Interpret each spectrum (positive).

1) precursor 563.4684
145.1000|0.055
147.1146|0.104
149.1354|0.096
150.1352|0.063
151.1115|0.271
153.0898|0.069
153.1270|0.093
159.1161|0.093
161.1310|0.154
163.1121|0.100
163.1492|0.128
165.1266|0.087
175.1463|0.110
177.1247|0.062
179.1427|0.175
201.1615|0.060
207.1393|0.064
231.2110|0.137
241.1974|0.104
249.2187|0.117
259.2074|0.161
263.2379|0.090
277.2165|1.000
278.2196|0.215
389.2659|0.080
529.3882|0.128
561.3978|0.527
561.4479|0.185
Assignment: Ion C35H63O5+, likely [M+H]+ of C35H62O5; structure open. Retention time: 406 s.

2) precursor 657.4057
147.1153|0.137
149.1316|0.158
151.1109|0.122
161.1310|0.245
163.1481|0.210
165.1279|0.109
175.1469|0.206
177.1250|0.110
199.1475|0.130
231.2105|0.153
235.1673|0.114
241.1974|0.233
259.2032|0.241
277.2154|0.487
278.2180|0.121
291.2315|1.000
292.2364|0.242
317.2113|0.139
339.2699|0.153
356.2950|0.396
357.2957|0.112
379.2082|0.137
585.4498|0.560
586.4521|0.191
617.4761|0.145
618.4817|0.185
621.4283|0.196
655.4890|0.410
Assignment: Mass differences fit HCl to 621.4283. Formula: undetermined. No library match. Retention time: 409 s.

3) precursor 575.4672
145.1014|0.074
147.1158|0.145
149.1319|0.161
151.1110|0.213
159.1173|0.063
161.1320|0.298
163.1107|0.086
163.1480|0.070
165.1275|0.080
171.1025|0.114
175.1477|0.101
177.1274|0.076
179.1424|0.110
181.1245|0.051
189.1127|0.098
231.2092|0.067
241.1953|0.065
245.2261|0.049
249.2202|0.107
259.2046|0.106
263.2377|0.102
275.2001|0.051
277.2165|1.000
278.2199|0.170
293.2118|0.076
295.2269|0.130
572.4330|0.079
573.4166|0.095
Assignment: Best ion formula, uncertain: C36H63O5+. Retention time: 394 s.
Annotated peaks: 177.1274: C12H17O+; 179.1424: C12H19O+; 189.1127: C9H17O4+; 231.2092: C17H27+; 241.1953: C18H25+; 245.2261: C18H29+; 249.2202: C17H29O+; 259.2046: C18H27O+; 263.2377: C18H31O+; 275.2001: C18H27O2+; 293.2118: C18H29O3+; 295.2269: C18H31O3+

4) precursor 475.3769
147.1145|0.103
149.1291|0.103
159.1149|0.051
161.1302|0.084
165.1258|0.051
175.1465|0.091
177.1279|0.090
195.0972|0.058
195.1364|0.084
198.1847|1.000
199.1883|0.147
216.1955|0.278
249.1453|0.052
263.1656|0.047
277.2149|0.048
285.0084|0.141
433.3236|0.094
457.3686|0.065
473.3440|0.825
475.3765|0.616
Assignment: Ion formula C28H52NaO4+; adduct and structure open. This ion alone may not settle the call. Some main peaks are unassigned, so the spectrum may be mixed. Retention time: 397 s.

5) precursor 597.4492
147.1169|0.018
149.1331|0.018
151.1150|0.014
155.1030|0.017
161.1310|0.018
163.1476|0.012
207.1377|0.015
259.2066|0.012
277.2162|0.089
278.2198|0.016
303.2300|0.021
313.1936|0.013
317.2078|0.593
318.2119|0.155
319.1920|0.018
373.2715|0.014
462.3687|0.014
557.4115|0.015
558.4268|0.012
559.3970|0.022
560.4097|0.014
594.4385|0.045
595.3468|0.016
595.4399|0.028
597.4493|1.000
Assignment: Best ion formula, uncertain: C36H62NaO5+. Retention time: 399 s.
Annotated peaks: 317.2078: C18H30NaO3+; 597.4493: precursor

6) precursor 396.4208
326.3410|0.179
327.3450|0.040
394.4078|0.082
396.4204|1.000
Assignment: Ion C26H54NO+, likely [M+H]+ of C26H53NO; structure open. Class: Fatty Acyls. A better scan would help confirm this. Retention time: 417 s.
Candidates for C26H53NO [M+H]+, with the chance of each: amylamine-C21:0, CCCCCCCCCCCCCCCCCCCCC(=O)NCCCCC (0.30); CCCCCCCCCCCCCCCCCCCCC(=O)NCCC(C)C (in silico) (0.05); not listed (0.65)
Annotated peaks: 326.3410: C21H44NO+ loss of C5H10; 396.4204: precursor

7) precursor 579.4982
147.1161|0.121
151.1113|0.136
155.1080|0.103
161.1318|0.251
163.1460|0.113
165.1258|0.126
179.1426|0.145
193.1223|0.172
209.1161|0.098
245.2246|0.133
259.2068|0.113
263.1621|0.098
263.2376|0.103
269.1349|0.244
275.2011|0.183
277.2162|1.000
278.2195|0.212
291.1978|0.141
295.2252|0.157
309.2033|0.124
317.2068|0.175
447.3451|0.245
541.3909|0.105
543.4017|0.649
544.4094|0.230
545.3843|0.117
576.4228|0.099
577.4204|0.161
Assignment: Best ion formula, uncertain: C36H67O5+. Retention time: 383 s.

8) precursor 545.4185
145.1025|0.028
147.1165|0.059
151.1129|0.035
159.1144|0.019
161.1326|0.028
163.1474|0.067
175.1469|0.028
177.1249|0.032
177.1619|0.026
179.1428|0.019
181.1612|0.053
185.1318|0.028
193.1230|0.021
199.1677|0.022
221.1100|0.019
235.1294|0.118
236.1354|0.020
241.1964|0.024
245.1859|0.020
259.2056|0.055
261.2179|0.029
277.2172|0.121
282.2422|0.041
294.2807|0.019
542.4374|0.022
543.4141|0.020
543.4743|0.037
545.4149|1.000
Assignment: Formula: undetermined. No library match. Retention time: 410 s.

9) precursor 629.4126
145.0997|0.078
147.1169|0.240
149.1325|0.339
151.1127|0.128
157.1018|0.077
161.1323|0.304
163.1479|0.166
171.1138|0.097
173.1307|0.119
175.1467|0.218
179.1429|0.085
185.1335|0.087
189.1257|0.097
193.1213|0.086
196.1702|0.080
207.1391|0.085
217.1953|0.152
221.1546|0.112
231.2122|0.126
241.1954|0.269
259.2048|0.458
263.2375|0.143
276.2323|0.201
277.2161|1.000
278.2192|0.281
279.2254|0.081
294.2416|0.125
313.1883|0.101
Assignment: Formula: undetermined. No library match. Retention time: 414 s.

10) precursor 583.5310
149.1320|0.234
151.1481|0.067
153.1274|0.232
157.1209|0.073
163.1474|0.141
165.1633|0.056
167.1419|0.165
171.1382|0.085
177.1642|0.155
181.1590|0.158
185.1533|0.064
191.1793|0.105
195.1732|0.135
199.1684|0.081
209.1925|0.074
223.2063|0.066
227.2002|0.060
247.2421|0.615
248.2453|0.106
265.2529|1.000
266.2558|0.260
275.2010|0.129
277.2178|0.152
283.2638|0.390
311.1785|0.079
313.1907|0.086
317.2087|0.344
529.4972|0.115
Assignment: [M+H]+ of C36H70O5; a weak lead is 12-(12-hydroxyoctadecanoyloxy)octadecanoic acid, CCCCCCC(O)CCCCCCCCCCC(=O)OC(CCCCCC)CCCCCCCCCCC(=O)O or something close to it. Class: Fatty Acyls. Retention time: 410 s.
Candidates for C36H70O5 [M+H]+, with the chance of each: 12-(12-hydroxyoctadecanoyloxy)octadecanoic acid, CCCCCCC(O)CCCCCCCCCCC(=O)OC(CCCCCC)CCCCCCCCCCC(=O)O (0.23); 12-(7-hydroxyoctadecanoyloxy)octadecanoic acid, CCCCCCCCCCCC(O)CCCCCC(=O)OC(CCCCCC)CCCCCCCCCCC(=O)O (0.08); 2-(12-hydroxyoctadecanoyloxy)octadecanoic acid, CCCCCCCCCCCCCCCCC(OC(=O)CCCCCCCCCCC(O)CCCCCC)C(=O)O (0.08); 2-(18-hydroxyoctadecanoyloxy)octadecanoic acid, CCCCCCCCCCCCCCCCC(OC(=O)CCCCCCCCCCCCCCCCCO)C(=O)O (0.04); not listed (0.57)
Annotated peaks: 151.1481: C11H19+; 165.1633: C12H21+; 167.1419: C11H19O+; 171.1382: C10H19O2+; 177.1642: C13H21+; 181.1590: C12H21O+; 185.1533: C11H21O2+; 191.1793: C14H23+; 195.1732: C13H23O+; 199.1684: C12H23O2+; 223.2063: C15H27O+; 227.2002: C14H27O2+; 247.2421: C18H31+; 265.2529: C18H33O+; 275.2010: C18H27O2+; 283.2638: C18H35O2+; 529.4972: C36H65O2+ loss of 3 H2O

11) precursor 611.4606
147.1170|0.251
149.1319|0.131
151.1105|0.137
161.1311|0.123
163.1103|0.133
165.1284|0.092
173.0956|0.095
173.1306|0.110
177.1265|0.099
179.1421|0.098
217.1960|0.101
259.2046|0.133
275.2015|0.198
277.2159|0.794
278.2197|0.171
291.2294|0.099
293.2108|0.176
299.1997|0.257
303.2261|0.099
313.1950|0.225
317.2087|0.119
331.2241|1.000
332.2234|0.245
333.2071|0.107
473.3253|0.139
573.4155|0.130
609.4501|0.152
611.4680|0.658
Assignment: Formula: undetermined. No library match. Retention time: 413 s.

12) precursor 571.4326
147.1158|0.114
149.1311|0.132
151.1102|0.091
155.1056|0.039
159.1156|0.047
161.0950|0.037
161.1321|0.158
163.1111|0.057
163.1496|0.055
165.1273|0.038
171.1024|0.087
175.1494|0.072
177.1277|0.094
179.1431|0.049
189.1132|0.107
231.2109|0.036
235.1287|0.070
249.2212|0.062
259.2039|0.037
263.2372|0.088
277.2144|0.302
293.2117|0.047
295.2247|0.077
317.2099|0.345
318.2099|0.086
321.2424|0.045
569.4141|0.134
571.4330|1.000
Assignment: Formula: undetermined. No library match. Retention time: 398 s.

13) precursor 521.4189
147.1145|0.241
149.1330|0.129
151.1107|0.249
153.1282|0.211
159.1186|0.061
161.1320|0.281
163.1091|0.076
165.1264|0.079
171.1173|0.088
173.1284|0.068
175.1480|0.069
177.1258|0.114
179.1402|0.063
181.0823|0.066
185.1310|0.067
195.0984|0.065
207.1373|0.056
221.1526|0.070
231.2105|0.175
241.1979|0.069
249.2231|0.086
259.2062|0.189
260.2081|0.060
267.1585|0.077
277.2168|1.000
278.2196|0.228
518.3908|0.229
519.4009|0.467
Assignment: Fragments with one fitting formula: 173.1284 C8H17N2O2+, 171.1173 C13H15+. Formula: undetermined. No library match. Retention time: 380 s.

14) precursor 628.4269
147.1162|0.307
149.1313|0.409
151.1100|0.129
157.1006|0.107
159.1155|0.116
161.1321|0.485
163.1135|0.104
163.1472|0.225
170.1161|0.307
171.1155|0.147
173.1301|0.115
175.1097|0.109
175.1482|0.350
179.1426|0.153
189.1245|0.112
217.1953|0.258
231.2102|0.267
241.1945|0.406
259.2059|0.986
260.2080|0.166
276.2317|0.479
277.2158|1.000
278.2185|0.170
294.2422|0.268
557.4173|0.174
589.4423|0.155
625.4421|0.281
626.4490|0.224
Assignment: Fragments with one fitting formula: 157.1006 C12H13+. Formula: undetermined. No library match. Retention time: 409 s.

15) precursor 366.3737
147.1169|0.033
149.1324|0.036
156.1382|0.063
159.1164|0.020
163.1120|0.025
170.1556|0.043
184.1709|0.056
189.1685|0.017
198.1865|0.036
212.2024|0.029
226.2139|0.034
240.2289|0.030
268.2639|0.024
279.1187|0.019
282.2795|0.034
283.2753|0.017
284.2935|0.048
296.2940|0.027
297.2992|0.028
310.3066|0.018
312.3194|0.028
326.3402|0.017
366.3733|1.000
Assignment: Ion C24H48NO+, likely [M+H]+ of C24H47NO; structure open. Retention time: 392 s.

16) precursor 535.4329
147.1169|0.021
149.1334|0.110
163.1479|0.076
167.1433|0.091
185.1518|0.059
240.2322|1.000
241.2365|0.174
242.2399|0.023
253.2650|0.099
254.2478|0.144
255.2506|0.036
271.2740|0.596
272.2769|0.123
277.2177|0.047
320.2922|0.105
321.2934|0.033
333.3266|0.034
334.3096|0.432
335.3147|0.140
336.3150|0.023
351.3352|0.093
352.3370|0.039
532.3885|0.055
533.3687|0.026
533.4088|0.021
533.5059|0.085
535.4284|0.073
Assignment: Fragments with one fitting formula: 167.1433 C11H19O+. Formula: undetermined. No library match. Retention time: 405 s.

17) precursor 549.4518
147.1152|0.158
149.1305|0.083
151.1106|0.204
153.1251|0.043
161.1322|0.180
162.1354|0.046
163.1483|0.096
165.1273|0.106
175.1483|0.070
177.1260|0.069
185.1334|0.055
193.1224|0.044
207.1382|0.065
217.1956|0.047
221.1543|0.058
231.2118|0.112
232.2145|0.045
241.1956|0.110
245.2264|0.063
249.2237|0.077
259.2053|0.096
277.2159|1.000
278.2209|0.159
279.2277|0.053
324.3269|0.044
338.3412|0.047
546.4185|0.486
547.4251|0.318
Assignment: Best ion formula, uncertain: C32H62NaO5+. This ion alone may not settle the call. Retention time: 397 s.
Annotated peaks: 193.1224: C12H17O2+; 207.1382: C13H19O2+; 217.1956: C16H25+; 241.1956: C18H25+; 245.2264: C18H29+; 259.2053: C18H27O+; 279.2277: C16H32NaO2+

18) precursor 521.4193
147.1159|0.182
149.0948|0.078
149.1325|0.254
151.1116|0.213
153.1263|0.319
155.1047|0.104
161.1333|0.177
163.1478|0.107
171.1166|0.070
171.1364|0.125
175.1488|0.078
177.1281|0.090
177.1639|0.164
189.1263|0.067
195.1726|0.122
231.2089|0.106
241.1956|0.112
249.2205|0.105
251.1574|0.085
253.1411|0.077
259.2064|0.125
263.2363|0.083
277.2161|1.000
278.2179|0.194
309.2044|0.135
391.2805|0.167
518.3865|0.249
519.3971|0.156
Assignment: Fragments with one fitting formula: 171.1166 C13H15+. Formula: undetermined. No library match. Retention time: 387 s.

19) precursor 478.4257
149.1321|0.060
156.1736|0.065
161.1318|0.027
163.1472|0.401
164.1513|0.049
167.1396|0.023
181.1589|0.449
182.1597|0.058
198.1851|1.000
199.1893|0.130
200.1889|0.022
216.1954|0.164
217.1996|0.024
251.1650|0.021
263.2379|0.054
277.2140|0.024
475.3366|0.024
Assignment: Ion C30H56NO3+, likely [M+H]+ of C30H55NO3; structure open. Class: Fatty Acyls. Retention time: 383 s.
Annotated peaks: 156.1736: C10H22N+; 181.1589: C12H21O+; 198.1851: C12H24NO+; 216.1954: C12H26NO2+

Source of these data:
Mass spectrometer: maXis
Run type: standard
Method: LC-MS/MS, maXis Q-ToF, positive mode
Material: synthetic acyl ester mixture with fatty acid C18:2
Project: Synthetic mixtures of acyl esters
Tags: acyl esters, lipid
